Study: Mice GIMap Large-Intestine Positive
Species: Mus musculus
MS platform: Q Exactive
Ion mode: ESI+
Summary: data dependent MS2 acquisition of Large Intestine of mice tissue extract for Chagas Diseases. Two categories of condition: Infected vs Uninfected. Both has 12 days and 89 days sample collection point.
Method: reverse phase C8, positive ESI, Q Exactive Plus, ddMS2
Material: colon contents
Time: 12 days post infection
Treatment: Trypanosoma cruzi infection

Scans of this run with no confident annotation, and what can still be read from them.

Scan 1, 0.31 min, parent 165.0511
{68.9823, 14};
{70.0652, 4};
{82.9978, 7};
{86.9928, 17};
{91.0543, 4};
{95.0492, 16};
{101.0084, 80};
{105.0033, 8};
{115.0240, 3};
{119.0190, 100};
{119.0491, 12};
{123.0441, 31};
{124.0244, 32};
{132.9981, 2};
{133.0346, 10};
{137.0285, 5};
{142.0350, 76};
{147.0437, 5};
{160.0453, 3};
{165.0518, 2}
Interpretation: Probably not a sample metabolite as such: magnesium adduct ion, MgC6H9N2O2+. Estimated probability 0.59.

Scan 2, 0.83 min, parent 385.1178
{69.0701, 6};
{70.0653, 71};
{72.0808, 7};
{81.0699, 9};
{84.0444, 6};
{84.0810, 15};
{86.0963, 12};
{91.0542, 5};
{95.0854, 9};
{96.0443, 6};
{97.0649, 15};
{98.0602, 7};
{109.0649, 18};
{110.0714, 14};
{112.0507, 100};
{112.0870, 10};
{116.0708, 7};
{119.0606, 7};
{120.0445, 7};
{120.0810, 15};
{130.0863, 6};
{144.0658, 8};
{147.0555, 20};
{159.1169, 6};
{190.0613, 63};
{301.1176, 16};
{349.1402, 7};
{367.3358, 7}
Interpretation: Formula candidates: C15H21N4O6S+ 0.68; C18H18ClN6O2+ 0.31. If right, neutral C15H20N4O6S, [M+H]+. If C15H21N4O6S+: peaks explained: 190.0613 C9H8N3O2+, 159.1169 C12H15+, 147.0555 C8H7N2O+, 144.0658 C6H10NO3+, 130.0863 C6H12NO2+, 120.0810 C8H10N+, 120.0445 C7H6NO+, 119.0606 C7H7N2+, 116.0708 C5H10NO2+, 112.0870 C5H10N3+, 112.0507 C4H6N3O+, 110.0714 C5H8N3+, 109.0649 C7H9O+, 98.0602 C5H8NO+, 97.0649 C6H9O+, 96.0443 C5H6NO+, 95.0854 C7H11+, 91.0542 C7H7+, 86.0963 C5H12N+, 84.0810 C5H10N+, 84.0444 C4H6NO+, 81.0699 C6H9+, 72.0808 C4H10N+, 70.0653 C4H8N+, 69.0701 C5H9+.

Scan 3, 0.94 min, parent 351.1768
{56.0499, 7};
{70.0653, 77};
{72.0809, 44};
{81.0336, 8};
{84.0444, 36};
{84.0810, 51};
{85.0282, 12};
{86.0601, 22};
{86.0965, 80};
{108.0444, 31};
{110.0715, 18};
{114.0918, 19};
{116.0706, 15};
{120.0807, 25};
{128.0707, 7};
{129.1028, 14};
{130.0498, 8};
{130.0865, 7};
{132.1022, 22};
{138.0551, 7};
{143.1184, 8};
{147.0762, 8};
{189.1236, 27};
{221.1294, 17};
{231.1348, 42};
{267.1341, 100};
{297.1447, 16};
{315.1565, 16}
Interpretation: Formula candidates: C14H27N2O8+ 0.84. If right, neutral C14H26N2O8, [M+H]+. If C14H27N2O8+: assigned ions: 315.1565 C14H23N2O6+, 297.1447 C14H21N2O5+, 267.1341 C13H19N2O4+, 231.1348 C10H19N2O4+, 221.1294 C12H17N2O2+, 189.1236 C8H17N2O3+, 147.0762 C5H11N2O3+, 143.1184 C7H15N2O+, 138.0551 C7H8NO2+, 132.1022 C6H14NO2+, 130.0865 C6H12NO2+, 130.0498 C5H8NO3+, 129.1028 C6H13N2O+, 128.0707 C6H10NO2+, 120.0807 C8H10N+, 116.0706 C5H10NO2+, 114.0918 C6H12NO+, 108.0444 C6H6NO+, 86.0965 C5H12N+, 86.0601 C4H8NO+, 85.0282 C4H5O2+, 84.0810 C5H10N+, 84.0444 C4H6NO+, 81.0336 C5H5O+, 72.0809 C4H10N+, 70.0653 C4H8N+, 56.0499 C3H6N+. Mass differences fit 2 H2O to 315.1565, 3 H2O to 297.1447, C6H10O5 to 189.1236.

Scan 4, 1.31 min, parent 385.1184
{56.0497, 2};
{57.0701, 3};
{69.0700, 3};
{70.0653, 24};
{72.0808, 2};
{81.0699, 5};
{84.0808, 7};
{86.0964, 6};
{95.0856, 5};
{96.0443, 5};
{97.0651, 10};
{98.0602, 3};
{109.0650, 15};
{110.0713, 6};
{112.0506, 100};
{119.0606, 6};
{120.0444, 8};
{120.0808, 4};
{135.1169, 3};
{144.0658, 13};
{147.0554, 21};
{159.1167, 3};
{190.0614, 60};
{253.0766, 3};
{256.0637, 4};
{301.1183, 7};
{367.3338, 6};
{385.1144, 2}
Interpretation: Formula candidates: C15H21N4O6S+ 0.21. Fragments with one fitting formula: 144.0658 C6H10NO3+, 119.0606 C7H7N2+, 112.0506 C4H6N3O+, 110.0713 C5H8N3+, 109.0650 C7H9O+, 97.0651 C6H9O+, 96.0443 C5H6NO+, 86.0964 C5H12N+, 84.0808 C5H10N+, 70.0653 C4H8N+.

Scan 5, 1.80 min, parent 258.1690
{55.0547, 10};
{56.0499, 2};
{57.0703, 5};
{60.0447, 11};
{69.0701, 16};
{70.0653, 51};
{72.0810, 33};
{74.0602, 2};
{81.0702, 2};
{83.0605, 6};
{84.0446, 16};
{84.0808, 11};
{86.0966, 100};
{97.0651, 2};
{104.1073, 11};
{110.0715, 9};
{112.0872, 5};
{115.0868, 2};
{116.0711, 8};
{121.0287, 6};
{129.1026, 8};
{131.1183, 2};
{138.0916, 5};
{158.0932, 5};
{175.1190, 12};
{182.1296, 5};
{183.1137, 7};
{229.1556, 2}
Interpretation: Ion formula probably C13H24NO4+. The call may need more than this one scan. Estimated probability 0.57.
Ranked candidates for C13H23NO4 [M+H]+: 4-oxo-4-(2,2,6,6-tetramethylpiperidin-4-yl)oxybutanoic acid, CC1(C)CC(OC(=O)CCC(=O)O)CC(C)(C)N1 (22%); none of these (78%)
Fragment ions: m/z 55.0547 C4H7+; m/z 57.0703 C4H9+; m/z 60.0447 C2H6NO+; m/z 69.0701 C5H9+; m/z 70.0653 C4H8N+; m/z 72.0810 C4H10N+; m/z 84.0446 C4H6NO+; m/z 84.0808 C5H10N+; m/z 86.0966 C5H12N+; m/z 104.1073 C5H14NO+; m/z 116.0711 C5H10NO2+; m/z 121.0287 C7H5O2+; m/z 138.0916 C8H12NO+

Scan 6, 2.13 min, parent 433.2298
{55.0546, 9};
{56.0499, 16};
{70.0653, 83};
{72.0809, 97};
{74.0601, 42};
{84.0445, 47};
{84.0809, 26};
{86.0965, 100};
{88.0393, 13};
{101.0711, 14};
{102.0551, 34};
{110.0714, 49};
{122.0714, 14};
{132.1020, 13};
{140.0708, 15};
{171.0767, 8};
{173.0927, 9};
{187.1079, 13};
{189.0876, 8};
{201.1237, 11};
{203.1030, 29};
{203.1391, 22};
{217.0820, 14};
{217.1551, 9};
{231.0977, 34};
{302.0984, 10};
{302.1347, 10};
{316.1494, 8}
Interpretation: C18H33N4O8+; most likely C18H32N4O8 as [M+H]+. No structure assigned. A better scan would help confirm this. Estimated probability 0.79.
Fragment ions: m/z 55.0546 C4H7+; m/z 56.0499 C3H6N+; m/z 70.0653 C4H8N+; m/z 72.0809 C4H10N+; m/z 74.0601 C3H8NO+; m/z 84.0445 C4H6NO+; m/z 84.0809 C5H10N+; m/z 86.0965 C5H12N+; m/z 88.0393 C3H6NO2+; m/z 101.0711 C4H9N2O+; m/z 102.0551 C4H8NO2+; m/z 110.0714 C5H8N3+; m/z 122.0714 C6H8N3+; m/z 132.1020 C6H14NO2+; m/z 140.0708 C7H10NO2+; m/z 171.0767 C7H11N2O3+; m/z 173.0927 C7H13N2O3+; m/z 187.1079 C8H15N2O3+; m/z 189.0876 C7H13N2O4+; m/z 201.1237 C9H17N2O3+; m/z 203.1030 C8H15N2O4+; m/z 203.1391 C9H19N2O3+; m/z 217.0820 C8H13N2O5+; m/z 217.1551 C10H21N2O3+; m/z 231.0977 C9H15N2O5+; m/z 302.0984 C11H16N3O7+; m/z 302.1347 C12H20N3O6+

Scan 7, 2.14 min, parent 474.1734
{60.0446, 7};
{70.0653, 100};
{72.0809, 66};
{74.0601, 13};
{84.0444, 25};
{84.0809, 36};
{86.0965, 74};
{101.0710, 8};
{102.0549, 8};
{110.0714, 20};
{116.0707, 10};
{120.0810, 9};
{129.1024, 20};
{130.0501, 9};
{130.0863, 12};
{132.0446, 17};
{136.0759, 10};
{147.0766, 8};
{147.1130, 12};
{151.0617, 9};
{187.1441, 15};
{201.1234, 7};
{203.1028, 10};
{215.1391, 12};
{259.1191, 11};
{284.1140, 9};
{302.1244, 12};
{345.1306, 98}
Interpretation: Ion formula probably C20H24N7O7+. Estimated probability 0.71.
Ranked candidates for C20H23N7O7 [M+H]+: Folinic acid, Nc1nc(=O)c2c([nH]1)NCC(CNc1ccc(C(=O)NC(CCC(=O)O)C(=O)O)cc1)N2C=O (30%); CN1C(=O)c2nc(N)nc(=O)n2CC1CNc1ccc(C(=O)NC(CCC(=O)O)C(=O)O)cc1 (17%); Nc1nc(O)c2c(n1)NC(CNc1ccc(C(=O)NC(CCC(=O)O)C(=O)O)cc1)CN2C=O (7%); 10-Formyltetrahydrofolate, Nc1nc2c(c(=O)[nH]1)NC(CN(C=O)c1ccc(C(=O)NC(CCC(=O)O)C(=O)O)cc1)CN2 (4%); CN(c1ccc(C(=O)NC(CCC(=O)O)C(=O)O)cc1)C1CNc2nc(N)[nH]c(=O)c2N1C=O (4%); none of these (38%)
Fragment ions: m/z 60.0446 C2H6NO+; m/z 70.0653 C4H8N+; m/z 72.0809 C4H10N+; m/z 74.0601 C3H8NO+; m/z 84.0444 C4H6NO+; m/z 84.0809 C5H10N+; m/z 86.0965 C5H12N+; m/z 101.0710 C4H9N2O+; m/z 102.0549 C4H8NO2+; m/z 110.0714 C5H8N3+; m/z 116.0707 C5H10NO2+; m/z 120.0810 C8H10N+; m/z 129.1024 C6H13N2O+; m/z 130.0501 C5H8NO3+; m/z 130.0863 C6H12NO2+; m/z 132.0446 C8H6NO+; m/z 136.0759 C8H10NO+; m/z 147.0766 C5H11N2O3+; m/z 147.1130 C6H15N2O2+; m/z 151.0617 C6H7N4O+; m/z 201.1234 C9H17N2O3+; m/z 203.1028 C8H15N2O4+; m/z 215.1391 C10H19N2O3+; m/z 259.1191 C13H15N4O2+; m/z 345.1306 C15H17N6O4+

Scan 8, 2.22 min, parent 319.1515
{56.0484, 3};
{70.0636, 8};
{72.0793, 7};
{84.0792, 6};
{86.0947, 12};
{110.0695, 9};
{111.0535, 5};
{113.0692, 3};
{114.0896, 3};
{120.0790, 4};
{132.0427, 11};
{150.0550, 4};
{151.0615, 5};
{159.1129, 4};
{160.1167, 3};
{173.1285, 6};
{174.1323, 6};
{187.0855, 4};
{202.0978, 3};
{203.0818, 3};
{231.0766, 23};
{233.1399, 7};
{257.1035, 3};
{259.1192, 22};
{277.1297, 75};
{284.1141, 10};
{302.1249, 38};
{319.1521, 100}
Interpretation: Formula candidates: C14H19N6O3+ 0.84. If right, neutral C14H18N6O3, [M+H]+. If C14H19N6O3+: fragments: 302.1249 C14H16N5O3+, 284.1141 C14H14N5O2+, 277.1297 C13H17N4O3+, 259.1192 C13H15N4O2+, 257.1035 C13H13N4O2+, 233.1399 C12H17N4O+, 231.0766 C12H11N2O3+, 203.0818 C11H11N2O2+, 202.0978 C11H12N3O+, 159.1129 C7H15N2O2+, 151.0615 C6H7N4O+, 150.0550 C8H8NO2+. Mass differences fit NH3 to 302.1249, H2O + NH3 to 284.1141.

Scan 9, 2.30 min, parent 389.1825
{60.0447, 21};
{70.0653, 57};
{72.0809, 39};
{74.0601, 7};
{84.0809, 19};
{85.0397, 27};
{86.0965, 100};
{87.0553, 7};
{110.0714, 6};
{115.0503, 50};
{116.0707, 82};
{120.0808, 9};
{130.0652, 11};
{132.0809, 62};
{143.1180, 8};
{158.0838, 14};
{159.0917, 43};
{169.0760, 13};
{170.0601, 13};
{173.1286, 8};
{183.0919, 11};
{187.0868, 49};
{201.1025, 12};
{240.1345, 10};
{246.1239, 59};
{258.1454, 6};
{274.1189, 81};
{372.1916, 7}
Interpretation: [M+H]+ of C19H24N4O5; probably NC(CO)C(=O)NC(Cc1c[nH]c2ccccc12)C(=O)N1CCCC1C(=O)O or a near isomer. Likely class: Carboxylic acids and derivatives. Estimated probability 0.75.
Ranked candidates for C19H24N4O5 [M+H]+: NC(CO)C(=O)NC(Cc1c[nH]c2ccccc12)C(=O)N1CCCC1C(=O)O (75%); none of these (25%)
Fragment ions: m/z 60.0447 C2H6NO+; m/z 70.0653 C4H8N+; m/z 72.0809 C4H10N+; m/z 74.0601 C3H8NO+; m/z 84.0809 C5H10N+; m/z 85.0397 C3H5N2O+; m/z 86.0965 C5H12N+; m/z 87.0553 C3H7N2O+; m/z 110.0714 C5H8N3+; m/z 115.0503 C4H7N2O2+; m/z 116.0707 C5H10NO2+; m/z 120.0808 C8H10N+; m/z 130.0652 C9H8N+; m/z 132.0809 C9H10N+; m/z 143.1180 C7H15N2O+; m/z 158.0838 C10H10N2+•; m/z 159.0917 C10H11N2+; m/z 169.0760 C11H9N2+; m/z 170.0601 C11H8NO+; m/z 173.1286 C8H17N2O2+; m/z 183.0919 C12H11N2+; m/z 187.0868 C11H11N2O+; m/z 201.1025 C12H13N2O+; m/z 240.1345 C11H18N3O3+; m/z 246.1239 C13H16N3O2+; m/z 258.1454 C11H20N3O4+; m/z 274.1189 C14H16N3O3+

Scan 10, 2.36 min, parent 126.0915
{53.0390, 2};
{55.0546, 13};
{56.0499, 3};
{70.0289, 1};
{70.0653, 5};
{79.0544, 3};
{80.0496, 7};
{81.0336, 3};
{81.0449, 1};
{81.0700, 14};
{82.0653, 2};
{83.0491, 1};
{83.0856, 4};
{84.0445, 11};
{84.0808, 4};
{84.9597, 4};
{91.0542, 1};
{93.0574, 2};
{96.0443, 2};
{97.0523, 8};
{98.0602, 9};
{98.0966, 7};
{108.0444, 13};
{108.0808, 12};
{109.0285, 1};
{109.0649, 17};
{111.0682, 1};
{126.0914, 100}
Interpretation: C7H12NO+; most likely C7H11NO as [M+H]+. No structure assigned. Estimated probability 0.83.
Ranked candidates for C7H11NO [M+H]+: 4-ethyl-3-methyl-1,2-dihydropyrrol-5-one, CCC1=C(C)CNC1=O (16%); 4-propyl-1,2-dihydropyrrol-5-one, CCCC1=CCNC1=O (8%); none of these (76%)
Fragment ions: m/z 53.0390 C4H5+ (loss of C3H7NO); m/z 55.0546 C4H7+ (loss of C3H5NO); m/z 56.0499 C3H6N+ (loss of C4H6O); m/z 70.0653 C4H8N+ (loss of C3H4O); m/z 79.0544 C6H7+ (loss of CH5NO); m/z 80.0496 C5H6N+ (loss of C2H6O); m/z 81.0336 C5H5O+ (loss of C2H7N); m/z 81.0700 C6H9+ (loss of CH3NO); m/z 82.0653 C5H8N+ (loss of C2H4O); m/z 83.0491 C5H7O+ (loss of C2H5N); m/z 83.0856 C6H11+ (loss of HNCO); m/z 84.0445 C4H6NO+ (loss of C3H6); m/z 84.0808 C5H10N+ (loss of C2H2O); m/z 91.0542 C7H7+ (loss of H2O + NH3); m/z 96.0443 C5H6NO+ (loss of C2H6); m/z 98.0602 C5H8NO+ (loss of C2H4); m/z 98.0966 C6H12N+ (loss of CO); m/z 108.0808 C7H10N+ (loss of H2O); m/z 109.0649 C7H9O+ (loss of NH3); m/z 126.0914 precursor

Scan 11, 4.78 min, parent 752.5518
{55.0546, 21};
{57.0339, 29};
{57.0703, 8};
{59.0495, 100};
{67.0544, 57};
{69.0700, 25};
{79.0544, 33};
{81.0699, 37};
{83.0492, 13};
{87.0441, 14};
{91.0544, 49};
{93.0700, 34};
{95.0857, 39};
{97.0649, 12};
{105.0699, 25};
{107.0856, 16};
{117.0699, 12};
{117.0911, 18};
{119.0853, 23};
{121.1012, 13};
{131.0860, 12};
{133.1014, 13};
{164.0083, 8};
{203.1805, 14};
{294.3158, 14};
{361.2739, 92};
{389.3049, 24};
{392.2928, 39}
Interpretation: Formula candidates: C39H78NO12+ 0.63. If C39H78NO12+: fragments: 389.3049 C25H41O3+, 361.2739 C23H37O3+, 294.3158 C20H40N+, 203.1805 C15H23+, 133.1014 C10H13+, 131.0860 C10H11+, 121.1012 C9H13+, 119.0853 C9H11+, 117.0911 C6H13O2+, 117.0699 C9H9+, 107.0856 C8H11+, 105.0699 C8H9+, 97.0649 C6H9O+, 95.0857 C7H11+, 93.0700 C7H9+, 91.0544 C7H7+, 87.0441 C4H7O2+, 83.0492 C5H7O+, 81.0699 C6H9+, 79.0544 C6H7+, 69.0700 C5H9+, 67.0544 C5H7+, 59.0495 C3H7O+, 57.0703 C4H9+, 57.0339 C3H5O+, 55.0546 C4H7+.

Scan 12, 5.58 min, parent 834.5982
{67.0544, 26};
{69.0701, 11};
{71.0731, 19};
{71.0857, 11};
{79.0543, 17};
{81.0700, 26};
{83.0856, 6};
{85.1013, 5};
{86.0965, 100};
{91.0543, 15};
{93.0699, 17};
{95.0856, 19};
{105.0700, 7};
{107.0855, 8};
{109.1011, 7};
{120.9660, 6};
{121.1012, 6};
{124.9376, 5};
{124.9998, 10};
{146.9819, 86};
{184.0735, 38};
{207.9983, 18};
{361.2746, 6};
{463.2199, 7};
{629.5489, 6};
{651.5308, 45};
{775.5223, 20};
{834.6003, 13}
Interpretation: C46H86NNaO8P+; most likely C46H86NO8P as [M+Na]+. No structure assigned. Likely class: Glycerophospholipids. Estimated probability 0.82.
Fragment ions: m/z 67.0544 C5H7+; m/z 69.0701 C5H9+; m/z 71.0857 C5H11+; m/z 79.0543 C6H7+; m/z 81.0700 C6H9+; m/z 83.0856 C6H11+; m/z 85.1013 C6H13+; m/z 86.0965 C5H12N+; m/z 91.0543 C7H7+; m/z 93.0699 C7H9+; m/z 95.0856 C7H11+; m/z 105.0700 C8H9+; m/z 107.0855 C8H11+; m/z 109.1011 C8H13+; m/z 121.1012 C9H13+; m/z 146.9819 C2H5NaO4P+; m/z 207.9983 C3H8NNaO6P+; m/z 361.2746 C23H37O3+; m/z 834.6003 precursor

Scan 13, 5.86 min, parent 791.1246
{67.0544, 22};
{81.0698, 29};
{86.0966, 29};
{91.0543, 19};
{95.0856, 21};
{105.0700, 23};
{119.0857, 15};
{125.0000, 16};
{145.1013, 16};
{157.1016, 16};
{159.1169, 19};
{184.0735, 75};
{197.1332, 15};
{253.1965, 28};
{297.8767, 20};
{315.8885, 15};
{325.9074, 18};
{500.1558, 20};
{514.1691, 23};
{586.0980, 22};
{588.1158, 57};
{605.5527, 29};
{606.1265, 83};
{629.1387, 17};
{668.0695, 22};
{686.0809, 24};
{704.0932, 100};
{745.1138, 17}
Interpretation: Fragments with one fitting formula: 159.1169 C12H15+, 157.1016 C12H13+, 145.1013 C11H13+, 119.0857 C9H11+, 105.0700 C8H9+, 95.0856 C7H11+, 91.0543 C7H7+, 86.0966 C5H12N+, 81.0698 C6H9+, 67.0544 C5H7+.

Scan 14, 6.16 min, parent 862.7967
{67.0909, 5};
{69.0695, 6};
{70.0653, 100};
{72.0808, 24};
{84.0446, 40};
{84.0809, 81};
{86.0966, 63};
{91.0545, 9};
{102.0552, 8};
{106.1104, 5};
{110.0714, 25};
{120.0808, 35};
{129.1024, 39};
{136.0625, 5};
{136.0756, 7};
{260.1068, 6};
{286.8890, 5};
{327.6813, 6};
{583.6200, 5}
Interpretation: Fragments with one fitting formula: 136.0756 C8H10NO+, 129.1024 C6H13N2O+, 120.0808 C8H10N+, 110.0714 C5H8N3+, 102.0552 C4H8NO2+, 91.0545 C7H7+, 86.0966 C5H12N+, 84.0809 C5H10N+, 84.0446 C4H6NO+, 72.0808 C4H10N+, 70.0653 C4H8N+, 69.0695 C5H9+.

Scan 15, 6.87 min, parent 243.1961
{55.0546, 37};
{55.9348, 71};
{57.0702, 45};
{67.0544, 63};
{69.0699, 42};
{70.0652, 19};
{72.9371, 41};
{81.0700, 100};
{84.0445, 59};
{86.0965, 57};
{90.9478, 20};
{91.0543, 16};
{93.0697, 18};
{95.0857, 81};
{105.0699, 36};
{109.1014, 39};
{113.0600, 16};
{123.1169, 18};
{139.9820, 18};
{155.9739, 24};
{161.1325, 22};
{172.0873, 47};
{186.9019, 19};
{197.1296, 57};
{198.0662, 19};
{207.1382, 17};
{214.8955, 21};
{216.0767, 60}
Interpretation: Fragments with one fitting formula: 123.1169 C9H15+, 113.0600 C6H9O2+, 109.1014 C8H13+, 95.0857 C7H11+, 81.0700 C6H9+, 69.0699 C5H9+, 67.0544 C5H7+, 57.0702 C4H9+, 55.0546 C4H7+.
